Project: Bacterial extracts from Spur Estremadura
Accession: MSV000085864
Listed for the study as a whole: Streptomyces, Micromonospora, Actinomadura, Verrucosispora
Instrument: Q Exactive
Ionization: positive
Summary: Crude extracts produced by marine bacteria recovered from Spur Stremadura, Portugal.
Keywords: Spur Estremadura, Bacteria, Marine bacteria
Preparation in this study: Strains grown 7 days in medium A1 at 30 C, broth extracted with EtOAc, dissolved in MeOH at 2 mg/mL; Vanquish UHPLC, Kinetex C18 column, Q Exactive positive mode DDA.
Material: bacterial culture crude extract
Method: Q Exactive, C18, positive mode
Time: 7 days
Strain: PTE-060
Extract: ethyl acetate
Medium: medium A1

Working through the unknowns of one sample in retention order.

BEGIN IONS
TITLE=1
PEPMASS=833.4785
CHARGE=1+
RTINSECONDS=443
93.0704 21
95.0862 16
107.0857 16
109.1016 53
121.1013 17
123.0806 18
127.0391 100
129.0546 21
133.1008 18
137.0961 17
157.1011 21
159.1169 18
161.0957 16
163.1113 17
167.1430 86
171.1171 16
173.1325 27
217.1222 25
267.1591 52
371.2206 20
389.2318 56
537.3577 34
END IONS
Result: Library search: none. Formula: undetermined. By mass alone: 173.1325 C13H17+, 171.1171 C13H15+, 159.1169 C12H15+, 157.1011 C12H13+, 133.1008 C10H13+, 121.1013 C9H13+, 109.1016 C8H13+, 107.0857 C8H11+, 95.0862 C7H11+, 93.0704 C7H9+.

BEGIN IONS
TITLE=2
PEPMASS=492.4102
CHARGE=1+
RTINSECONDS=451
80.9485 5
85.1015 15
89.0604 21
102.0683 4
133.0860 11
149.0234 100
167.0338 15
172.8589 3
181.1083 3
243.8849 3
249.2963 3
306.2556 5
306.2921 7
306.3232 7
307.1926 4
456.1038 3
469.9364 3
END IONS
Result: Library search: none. Formula: undetermined. By mass alone: 89.0604 C4H9O2+, 85.1015 C6H13+.

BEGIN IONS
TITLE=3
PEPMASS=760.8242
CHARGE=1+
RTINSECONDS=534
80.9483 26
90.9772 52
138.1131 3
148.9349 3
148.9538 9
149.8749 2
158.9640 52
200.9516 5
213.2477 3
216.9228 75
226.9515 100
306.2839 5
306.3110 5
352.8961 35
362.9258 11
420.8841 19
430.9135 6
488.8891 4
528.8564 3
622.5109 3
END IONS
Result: Likely salt cluster ion: C10H10O20ClNa12+.

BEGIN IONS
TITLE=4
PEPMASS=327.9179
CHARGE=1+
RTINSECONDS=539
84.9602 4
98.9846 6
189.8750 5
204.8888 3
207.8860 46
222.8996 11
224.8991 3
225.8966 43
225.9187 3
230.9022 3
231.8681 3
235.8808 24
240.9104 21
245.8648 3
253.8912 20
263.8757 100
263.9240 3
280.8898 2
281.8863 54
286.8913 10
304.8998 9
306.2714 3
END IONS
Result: Likely inorganic or metal-containing ion.

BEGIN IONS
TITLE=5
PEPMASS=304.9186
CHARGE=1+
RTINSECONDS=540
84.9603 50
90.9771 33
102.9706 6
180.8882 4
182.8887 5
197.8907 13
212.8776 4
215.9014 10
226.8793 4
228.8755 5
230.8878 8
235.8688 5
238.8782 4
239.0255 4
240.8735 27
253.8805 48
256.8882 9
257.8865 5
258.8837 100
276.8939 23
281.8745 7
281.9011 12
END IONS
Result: Likely inorganic or metal-containing ion.

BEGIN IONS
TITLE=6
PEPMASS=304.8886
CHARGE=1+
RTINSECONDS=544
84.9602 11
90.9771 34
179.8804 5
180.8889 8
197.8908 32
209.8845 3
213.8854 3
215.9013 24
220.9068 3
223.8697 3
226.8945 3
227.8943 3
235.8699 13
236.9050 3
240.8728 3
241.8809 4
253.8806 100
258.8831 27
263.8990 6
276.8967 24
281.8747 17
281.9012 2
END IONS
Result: Likely inorganic or metal-containing ion.

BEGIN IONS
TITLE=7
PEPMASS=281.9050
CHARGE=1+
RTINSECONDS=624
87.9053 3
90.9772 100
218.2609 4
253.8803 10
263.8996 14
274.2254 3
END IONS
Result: Likely inorganic or metal-containing ion.
